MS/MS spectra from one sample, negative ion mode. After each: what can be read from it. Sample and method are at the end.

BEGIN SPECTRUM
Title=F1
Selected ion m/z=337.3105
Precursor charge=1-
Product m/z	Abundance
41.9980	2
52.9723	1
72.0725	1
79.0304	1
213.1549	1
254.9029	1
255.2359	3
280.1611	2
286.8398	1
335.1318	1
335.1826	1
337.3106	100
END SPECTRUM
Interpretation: Tentative composition C22H41O2-. Observed at 298 s. CE 20.

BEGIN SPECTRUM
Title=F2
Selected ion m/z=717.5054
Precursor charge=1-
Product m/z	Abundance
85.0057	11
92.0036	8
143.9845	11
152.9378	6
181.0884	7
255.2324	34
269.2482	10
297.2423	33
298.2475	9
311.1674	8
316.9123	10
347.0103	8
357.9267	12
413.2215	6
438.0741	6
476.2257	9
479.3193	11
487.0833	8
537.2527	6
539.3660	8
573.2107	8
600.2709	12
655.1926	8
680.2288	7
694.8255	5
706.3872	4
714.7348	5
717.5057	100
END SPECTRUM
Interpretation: Tentative composition C39H74O9P-. Observed at 294 s. CE 20.

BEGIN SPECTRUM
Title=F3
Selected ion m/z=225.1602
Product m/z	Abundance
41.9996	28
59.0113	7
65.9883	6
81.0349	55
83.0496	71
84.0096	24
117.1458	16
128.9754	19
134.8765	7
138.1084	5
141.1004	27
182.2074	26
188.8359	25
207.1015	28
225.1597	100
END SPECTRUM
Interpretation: Likely formula C12H22N2O2 ([M-H]-, ion C12H21N2O2-). Observed at 294 s. CE 20.

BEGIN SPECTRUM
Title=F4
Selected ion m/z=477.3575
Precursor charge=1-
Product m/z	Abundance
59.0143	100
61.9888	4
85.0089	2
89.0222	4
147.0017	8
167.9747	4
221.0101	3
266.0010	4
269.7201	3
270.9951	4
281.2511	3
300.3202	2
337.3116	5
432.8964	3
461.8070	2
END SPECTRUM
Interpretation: Tentative composition C29H49O5-. Observed at 303 s. CE 20.
Peaks:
  m/z 337.3116 C22H41O2- (C7H8O3 lost)
  m/z 59.0143 C2H3O2-

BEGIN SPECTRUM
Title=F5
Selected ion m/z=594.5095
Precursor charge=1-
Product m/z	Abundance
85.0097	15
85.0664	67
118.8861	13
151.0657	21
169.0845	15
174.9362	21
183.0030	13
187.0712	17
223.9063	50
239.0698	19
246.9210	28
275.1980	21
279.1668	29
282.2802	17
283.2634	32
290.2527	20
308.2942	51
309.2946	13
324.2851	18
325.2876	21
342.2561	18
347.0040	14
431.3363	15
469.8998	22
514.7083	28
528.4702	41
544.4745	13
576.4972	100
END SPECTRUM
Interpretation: Tentative composition C36H68NO5-. Some main peaks are unassigned, so the spectrum may be mixed. Observed at 305 s. CE 20.

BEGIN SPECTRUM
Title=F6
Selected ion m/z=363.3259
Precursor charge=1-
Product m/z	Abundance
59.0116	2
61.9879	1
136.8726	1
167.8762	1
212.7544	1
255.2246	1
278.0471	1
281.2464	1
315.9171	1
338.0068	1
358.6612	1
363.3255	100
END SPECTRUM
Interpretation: Tentative composition C24H43O2-. Observed at 304 s. CE 20.

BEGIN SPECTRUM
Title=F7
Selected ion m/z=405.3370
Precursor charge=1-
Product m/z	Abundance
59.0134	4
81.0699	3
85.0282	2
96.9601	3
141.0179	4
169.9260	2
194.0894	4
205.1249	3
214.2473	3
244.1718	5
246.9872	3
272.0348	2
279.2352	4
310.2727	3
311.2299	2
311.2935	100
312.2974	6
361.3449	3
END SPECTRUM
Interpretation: Tentative composition C26H45O3-. Observed at 307 s. CE 20.
Peaks:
  m/z 311.2935 C20H39O2- (C6H6O lost)
  m/z 59.0134 C2H3O2-

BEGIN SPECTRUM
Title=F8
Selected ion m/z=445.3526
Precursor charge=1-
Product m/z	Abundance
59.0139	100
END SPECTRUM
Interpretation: Tentative composition C25H49O6-. A better scan would help confirm this. Observed at 303 s. CE 20.
Peaks:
  m/z 59.0139 C2H3O2-

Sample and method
Study organism: Mesocricetus auratus
Acquired on: Agilent 6545 QTOF
This injection: material: Brain; chromatography: Reversed phase; Agilent InfinityLab Poroshell 120 EC-C18 (100 x 3mm,2.7um)
Title: Advanced Lipidomics Using UHPLC-ESI-QTOF-MS/MS Reveals Novel Lipids in Hibernating Syrian Hamsters
Repository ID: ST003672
